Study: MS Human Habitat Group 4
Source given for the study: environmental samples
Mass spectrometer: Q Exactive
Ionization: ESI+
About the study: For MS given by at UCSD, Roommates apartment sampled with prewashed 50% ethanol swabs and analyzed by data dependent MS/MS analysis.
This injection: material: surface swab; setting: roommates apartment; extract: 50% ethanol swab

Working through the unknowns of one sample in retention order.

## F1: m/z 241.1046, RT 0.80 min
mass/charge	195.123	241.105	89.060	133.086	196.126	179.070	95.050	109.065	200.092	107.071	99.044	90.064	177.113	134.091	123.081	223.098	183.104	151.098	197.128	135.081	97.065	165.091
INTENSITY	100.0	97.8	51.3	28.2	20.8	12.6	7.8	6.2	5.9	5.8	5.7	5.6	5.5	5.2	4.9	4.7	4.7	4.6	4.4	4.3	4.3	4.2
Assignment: Best ion formula, uncertain: C10H18NaO5+.

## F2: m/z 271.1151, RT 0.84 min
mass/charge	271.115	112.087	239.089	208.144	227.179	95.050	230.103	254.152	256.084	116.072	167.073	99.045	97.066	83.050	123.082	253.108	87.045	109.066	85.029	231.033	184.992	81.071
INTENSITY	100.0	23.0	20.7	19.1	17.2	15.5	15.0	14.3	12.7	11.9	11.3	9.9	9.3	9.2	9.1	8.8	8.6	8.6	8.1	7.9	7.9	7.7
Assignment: Mass differences fit CH4O to 239.089. Small ions: 112.087 C5H10N3+, 95.050 C6H7O+. No confident formula. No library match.

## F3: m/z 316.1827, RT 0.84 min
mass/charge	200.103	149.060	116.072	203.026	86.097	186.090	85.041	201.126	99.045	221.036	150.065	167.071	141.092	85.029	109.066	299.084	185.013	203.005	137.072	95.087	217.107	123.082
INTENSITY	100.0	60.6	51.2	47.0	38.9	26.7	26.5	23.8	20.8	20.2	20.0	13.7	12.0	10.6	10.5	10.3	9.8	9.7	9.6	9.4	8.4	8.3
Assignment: Small ions: 86.097 C5H12N+. No confident formula. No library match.

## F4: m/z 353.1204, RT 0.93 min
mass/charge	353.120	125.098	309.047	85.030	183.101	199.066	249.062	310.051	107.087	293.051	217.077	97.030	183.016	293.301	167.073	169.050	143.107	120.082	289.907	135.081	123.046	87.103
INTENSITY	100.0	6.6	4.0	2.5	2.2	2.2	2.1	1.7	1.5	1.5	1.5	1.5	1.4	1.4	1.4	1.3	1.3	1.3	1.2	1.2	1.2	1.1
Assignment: Small ions: 143.107 C8H15O2+. No confident formula. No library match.

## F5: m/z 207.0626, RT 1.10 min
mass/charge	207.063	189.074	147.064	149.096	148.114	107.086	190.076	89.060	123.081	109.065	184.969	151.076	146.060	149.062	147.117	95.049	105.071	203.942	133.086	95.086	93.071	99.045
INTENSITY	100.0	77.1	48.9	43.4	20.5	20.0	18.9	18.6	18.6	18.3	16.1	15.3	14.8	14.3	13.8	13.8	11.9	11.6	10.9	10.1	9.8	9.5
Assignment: Ion formula C9H12NaO4+; adduct and structure open. Another ion of the same compound would help confirm this.

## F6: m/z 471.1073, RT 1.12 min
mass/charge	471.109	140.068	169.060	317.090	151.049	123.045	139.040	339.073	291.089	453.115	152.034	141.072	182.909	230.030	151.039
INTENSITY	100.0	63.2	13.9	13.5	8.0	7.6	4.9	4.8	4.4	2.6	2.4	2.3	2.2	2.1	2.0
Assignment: Small ions: 169.060 C7H9N2O3+, 123.045 C7H7O2+. No confident formula. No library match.

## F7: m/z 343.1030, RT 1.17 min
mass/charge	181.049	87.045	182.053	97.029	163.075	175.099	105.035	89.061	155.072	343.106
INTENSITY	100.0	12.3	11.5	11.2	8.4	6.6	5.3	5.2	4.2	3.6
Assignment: Small ions: 97.029 C5H5O2+, 87.045 C4H7O2+. No confident formula. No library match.

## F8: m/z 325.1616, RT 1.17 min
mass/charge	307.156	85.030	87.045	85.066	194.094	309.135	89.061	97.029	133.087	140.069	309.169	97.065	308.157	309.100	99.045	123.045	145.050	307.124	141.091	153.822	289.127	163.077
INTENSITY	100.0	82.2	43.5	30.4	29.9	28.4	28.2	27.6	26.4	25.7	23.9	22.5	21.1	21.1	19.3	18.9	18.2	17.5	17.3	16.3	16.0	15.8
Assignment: Small ions: 141.091 C8H13O2+, 99.045 C5H7O2+, 97.065 C6H9O+, 87.045 C4H7O2+. No confident formula. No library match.

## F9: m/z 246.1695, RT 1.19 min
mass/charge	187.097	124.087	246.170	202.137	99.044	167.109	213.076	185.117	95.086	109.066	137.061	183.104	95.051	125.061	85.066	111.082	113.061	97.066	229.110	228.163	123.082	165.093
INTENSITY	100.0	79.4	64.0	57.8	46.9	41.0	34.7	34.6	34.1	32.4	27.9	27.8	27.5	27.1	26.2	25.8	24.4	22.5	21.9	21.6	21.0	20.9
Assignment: Best ion formula, uncertain: C12H24NO4+.

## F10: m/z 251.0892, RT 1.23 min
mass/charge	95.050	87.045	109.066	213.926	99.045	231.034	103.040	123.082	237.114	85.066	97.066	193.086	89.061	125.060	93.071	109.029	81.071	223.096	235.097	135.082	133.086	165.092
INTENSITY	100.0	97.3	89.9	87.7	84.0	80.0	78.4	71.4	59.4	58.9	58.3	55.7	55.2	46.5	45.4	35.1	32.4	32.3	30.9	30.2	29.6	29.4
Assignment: Best ion formula, uncertain: C11H16NaO5+. Another ion of the same compound would help confirm this.

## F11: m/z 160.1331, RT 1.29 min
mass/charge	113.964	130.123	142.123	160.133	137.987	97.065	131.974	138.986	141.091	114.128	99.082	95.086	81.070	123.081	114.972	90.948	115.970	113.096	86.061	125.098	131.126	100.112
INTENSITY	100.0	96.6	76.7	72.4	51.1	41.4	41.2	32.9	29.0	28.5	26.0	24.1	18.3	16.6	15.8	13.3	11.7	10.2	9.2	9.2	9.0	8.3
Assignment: Ion formula C8H18NO2+; adduct and structure open.

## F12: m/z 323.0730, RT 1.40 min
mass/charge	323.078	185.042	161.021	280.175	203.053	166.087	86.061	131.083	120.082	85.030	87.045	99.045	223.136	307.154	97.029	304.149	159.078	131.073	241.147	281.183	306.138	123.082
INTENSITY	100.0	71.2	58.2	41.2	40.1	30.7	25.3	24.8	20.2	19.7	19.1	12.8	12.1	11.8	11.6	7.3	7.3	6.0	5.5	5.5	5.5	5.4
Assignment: Mass differences fit C6H10O5 to 161.021. Small ions: 86.061 C4H8NO+. No confident formula. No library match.

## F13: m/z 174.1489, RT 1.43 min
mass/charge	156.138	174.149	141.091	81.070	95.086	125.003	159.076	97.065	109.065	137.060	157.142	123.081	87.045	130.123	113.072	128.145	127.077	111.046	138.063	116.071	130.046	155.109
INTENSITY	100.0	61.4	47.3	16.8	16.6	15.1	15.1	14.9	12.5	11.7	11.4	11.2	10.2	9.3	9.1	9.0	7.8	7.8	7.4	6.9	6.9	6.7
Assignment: Likely formula C9H19NO2 ([M+H]+, ion C9H20NO2+).
Peak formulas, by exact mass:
- m/z 81.070 C6H9+ (C3H11NO2 lost)
- m/z 87.045 C4H7O2+ (C5H13N lost)
- m/z 95.086 C7H11+ (C2H9NO2 lost)
- m/z 97.065 C6H9O+ (C3H11NO lost)
- m/z 116.071 C5H10NO2+ (C4H10 lost)
- m/z 130.123 C7H16NO+ (C2H4O lost)
- m/z 156.138 C9H18NO+ (H2O lost)
- m/z 174.149 C9H20NO2+ (precursor)

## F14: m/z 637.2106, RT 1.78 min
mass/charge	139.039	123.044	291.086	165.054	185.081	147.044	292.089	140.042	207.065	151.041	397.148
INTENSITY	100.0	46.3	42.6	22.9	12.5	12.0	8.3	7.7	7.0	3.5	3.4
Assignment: Small ions: 139.039 C7H7O3+, 123.044 C7H7O2+. No confident formula. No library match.

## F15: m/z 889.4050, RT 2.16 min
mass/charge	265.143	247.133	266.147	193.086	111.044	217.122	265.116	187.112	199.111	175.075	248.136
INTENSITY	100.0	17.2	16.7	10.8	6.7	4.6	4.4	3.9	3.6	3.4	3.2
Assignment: [2M+H]+ of C21H32O10; a weak lead is dihydrophaseic acid 4-O-glucoside, CC(C=CC1(O)C2(C)COC1(C)CC(OC1OC(CO)C(O)C(O)C1O)C2)=CC(=O)O or something close to it. Class: Prenol lipids. Another ion of the same compound would help confirm this.
Peak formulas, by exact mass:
- m/z 111.044 C6H7O2+
- m/z 193.086 C11H13O3+
- m/z 217.122 C14H17O2+
- m/z 247.133 C15H19O3+
- m/z 265.143 C15H21O4+

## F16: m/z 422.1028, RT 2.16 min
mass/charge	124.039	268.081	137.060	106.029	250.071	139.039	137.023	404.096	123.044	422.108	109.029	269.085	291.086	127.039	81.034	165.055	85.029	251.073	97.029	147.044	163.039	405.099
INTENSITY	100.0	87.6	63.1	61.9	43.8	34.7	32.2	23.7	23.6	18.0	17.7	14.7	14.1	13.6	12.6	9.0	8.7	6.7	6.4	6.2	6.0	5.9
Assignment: Small ions: 139.039 C7H7O3+, 127.039 C6H7O3+, 124.039 C6H6NO2+, 123.044 C7H7O2+, 109.029 C6H5O2+, 97.029 C5H5O2+, 85.029 C4H5O2+, 81.034 C5H5O+. Formula candidates: C23H17FNO6+ 0.50. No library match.

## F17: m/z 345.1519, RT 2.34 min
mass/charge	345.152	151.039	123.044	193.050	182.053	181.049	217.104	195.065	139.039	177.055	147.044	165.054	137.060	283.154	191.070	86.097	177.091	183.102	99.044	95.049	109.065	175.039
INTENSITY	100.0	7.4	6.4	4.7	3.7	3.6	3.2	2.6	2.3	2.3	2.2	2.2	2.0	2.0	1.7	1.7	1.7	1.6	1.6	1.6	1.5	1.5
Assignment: Reads as calcium adduct ion (CaC14H29N2O3S+).

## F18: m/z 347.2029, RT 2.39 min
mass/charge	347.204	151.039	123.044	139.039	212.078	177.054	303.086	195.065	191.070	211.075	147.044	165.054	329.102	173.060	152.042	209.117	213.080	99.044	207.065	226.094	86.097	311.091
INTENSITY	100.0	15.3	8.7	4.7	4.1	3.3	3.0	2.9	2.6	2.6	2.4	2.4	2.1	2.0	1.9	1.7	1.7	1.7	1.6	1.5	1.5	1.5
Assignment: Small ions: 139.039 C7H7O3+, 123.044 C7H7O2+, 99.044 C5H7O2+, 86.097 C5H12N+. No confident formula. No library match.

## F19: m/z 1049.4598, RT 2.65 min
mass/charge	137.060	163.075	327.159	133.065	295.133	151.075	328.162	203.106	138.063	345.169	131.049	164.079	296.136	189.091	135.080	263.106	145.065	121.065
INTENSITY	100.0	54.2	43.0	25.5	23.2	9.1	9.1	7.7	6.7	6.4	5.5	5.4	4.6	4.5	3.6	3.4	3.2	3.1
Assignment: Best ion formula, uncertain: C52H73O22+.
Peak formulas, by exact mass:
- m/z 131.049 C9H7O+
- m/z 133.065 C9H9O+
- m/z 137.060 C8H9O2+
- m/z 151.075 C9H11O2+
- m/z 163.075 C10H11O2+
- m/z 189.091 C12H13O2+
- m/z 203.106 C13H15O2+
- m/z 295.133 C19H19O3+
- m/z 327.159 C20H23O4+
- m/z 345.169 C20H25O5+
Candidates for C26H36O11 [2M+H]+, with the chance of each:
- 0.30 Secoisolariciresinol monoglucoside, COc1cc(CC(CO)C(COC2OC(CO)C(O)C(O)C2O)Cc2ccc(O)c(OC)c2)ccc1O
- 0.03 COc1cc(CC(CO)C(CO)Cc2ccc(OC3OC(CO)C(O)C(O)C3O)c(OC)c2)ccc1O
- 0.67 something else

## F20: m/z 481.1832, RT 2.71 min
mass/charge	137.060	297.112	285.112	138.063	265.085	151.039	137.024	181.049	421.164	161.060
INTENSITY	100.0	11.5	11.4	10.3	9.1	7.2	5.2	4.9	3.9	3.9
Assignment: Likely formula C27H28O8 ([M+H]+, ion C27H29O8+).
Peak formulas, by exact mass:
- m/z 137.024 C7H5O3+
- m/z 137.060 C8H9O2+
- m/z 151.039 C8H7O3+
- m/z 181.049 C9H9O4+
- m/z 265.085 C17H13O3+
- m/z 285.112 C17H17O4+
- m/z 297.112 C18H17O4+

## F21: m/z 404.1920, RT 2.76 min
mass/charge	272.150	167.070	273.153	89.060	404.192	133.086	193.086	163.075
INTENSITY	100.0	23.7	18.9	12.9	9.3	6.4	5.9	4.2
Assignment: Likely formula C19H25N5O5 ([M+H]+, ion C19H26N5O5+).
Peak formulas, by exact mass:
- m/z 163.075 C10H11O2+
- m/z 167.070 C9H11O3+
- m/z 193.086 C11H13O3+
- m/z 272.150 C14H18N5O+
- m/z 404.192 C19H26N5O5+ (precursor)
Candidates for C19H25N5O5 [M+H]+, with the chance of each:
- 0.18 CCCCCC(=O)Cc1cnc2c3ncn(C4OC(CO)C(O)C4O)c3ncn12 (in silico)
- 0.03 Nc1nc(C#CCCCC2(O)CCC2)nc2c1ncn2C1OC(CO)C(O)C1O
- 0.79 something else

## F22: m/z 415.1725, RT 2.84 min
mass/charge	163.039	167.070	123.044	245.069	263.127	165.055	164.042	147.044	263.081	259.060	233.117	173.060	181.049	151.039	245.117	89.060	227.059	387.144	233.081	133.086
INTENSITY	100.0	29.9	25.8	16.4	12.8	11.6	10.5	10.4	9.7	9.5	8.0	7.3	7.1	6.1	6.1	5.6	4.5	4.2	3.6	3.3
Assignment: Small ions: 123.044 C7H7O2+, 89.060 C4H9O2+. No confident formula. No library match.
